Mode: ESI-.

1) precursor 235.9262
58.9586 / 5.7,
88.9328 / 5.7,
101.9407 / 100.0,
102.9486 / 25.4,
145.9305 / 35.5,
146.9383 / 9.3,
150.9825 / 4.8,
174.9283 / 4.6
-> Likely inorganic or metal-containing ion. Confidence 0.80. RT = 13.5 min CE 35.

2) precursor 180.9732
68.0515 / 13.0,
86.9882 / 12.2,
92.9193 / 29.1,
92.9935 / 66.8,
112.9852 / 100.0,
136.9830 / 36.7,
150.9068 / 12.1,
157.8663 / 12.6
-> Likely Trifluoroacetic acid, O=C(O)C(F)(F)F (C2HF3O2, [M-H+HCOONa]-). This ion alone may not settle the call. Confidence 0.73. RT = 13.5 min CE 35.
Peaks: 136.9830 C2HF3NaO2- (loss of CO2) | 112.9852 C2F3O2- (loss of CHNaO2) | 86.9882 C3FO2- (loss of HF2NaO2)

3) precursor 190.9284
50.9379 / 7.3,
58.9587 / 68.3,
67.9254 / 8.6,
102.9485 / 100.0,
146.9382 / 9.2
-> Likely inorganic or metal-containing ion. This scan alone may not settle the call. Confidence 0.78. RT = 13.5 min CE 35.

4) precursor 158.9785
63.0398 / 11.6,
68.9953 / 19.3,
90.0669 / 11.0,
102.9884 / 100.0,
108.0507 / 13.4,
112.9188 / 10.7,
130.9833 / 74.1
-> Probably not a sample metabolite as such: magnesium adduct ion, MgC3H3O6-. This scan alone may not settle the call. Confidence 0.84. RT = 13.5 min CE 35.

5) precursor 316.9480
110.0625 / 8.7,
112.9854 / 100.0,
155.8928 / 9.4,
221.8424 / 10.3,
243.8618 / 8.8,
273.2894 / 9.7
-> Likely inorganic or metal-containing ion. Confidence 0.65. RT = 13.5 min CE 35.

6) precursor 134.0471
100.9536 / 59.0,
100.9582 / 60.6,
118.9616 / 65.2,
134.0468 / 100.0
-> Ion formula probably C5H4N5-. This scan alone may not settle the call. Much of the strong signal is not assigned to this ion. RT = 13.5 min CE 35.

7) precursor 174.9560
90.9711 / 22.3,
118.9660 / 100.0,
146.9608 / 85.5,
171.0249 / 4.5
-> Probably not a sample metabolite as such: calcium adduct ion, CaC3H3O6-. Confidence 0.89. RT = 13.5 min CE 35.

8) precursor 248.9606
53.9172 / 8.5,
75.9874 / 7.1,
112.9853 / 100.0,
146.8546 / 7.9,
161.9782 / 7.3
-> Likely inorganic or metal-containing ion. Confidence 0.65. RT = 13.5 min CE 35.

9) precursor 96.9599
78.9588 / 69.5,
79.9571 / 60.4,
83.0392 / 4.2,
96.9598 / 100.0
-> Likely inorganic or metal-containing ion. This scan alone may not settle the call. Confidence 0.78. RT = 13.5 min CE 35.

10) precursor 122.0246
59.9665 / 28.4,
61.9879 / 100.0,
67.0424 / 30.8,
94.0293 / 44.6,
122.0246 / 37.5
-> Ion formula C6H4NO2-; adduct and structure open. This scan alone may not settle the call. Much of the strong signal is not assigned to this ion. RT = 13.5 min CE 35.

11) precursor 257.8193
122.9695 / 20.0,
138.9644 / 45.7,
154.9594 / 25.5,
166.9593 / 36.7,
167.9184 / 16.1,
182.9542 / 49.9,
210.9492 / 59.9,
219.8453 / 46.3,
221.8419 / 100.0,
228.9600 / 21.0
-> Likely inorganic or metal-containing ion. Confidence 0.80. RT = 13.5 min CE 35.

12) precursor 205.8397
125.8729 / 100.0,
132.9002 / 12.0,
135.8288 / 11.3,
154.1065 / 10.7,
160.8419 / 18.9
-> Likely inorganic or metal-containing ion. Confidence 0.65. RT = 13.5 min CE 35.

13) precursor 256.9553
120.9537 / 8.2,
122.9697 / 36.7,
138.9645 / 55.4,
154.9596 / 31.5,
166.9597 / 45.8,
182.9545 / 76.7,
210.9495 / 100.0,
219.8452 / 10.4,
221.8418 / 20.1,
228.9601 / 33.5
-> Likely inorganic or metal-containing ion. Confidence 0.80. RT = 13.5 min CE 35.

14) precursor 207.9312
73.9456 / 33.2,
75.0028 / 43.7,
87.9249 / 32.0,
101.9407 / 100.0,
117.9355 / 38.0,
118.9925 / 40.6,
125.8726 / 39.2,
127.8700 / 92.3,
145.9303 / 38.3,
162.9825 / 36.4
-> Likely inorganic or metal-containing ion. Confidence 0.80. RT = 13.5 min CE 35.

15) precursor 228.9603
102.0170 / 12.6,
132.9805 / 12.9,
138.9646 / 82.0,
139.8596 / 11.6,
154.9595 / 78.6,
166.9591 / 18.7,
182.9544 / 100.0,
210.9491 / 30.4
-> Likely inorganic or metal-containing ion. Confidence 0.80. RT = 13.5 min CE 35.

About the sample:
Source: Vibrio cholerae
Instrument: Thermo Fusion Orbitrap
Material: bacterial cells
Strain: N16961 background
Method: rp neg
Sample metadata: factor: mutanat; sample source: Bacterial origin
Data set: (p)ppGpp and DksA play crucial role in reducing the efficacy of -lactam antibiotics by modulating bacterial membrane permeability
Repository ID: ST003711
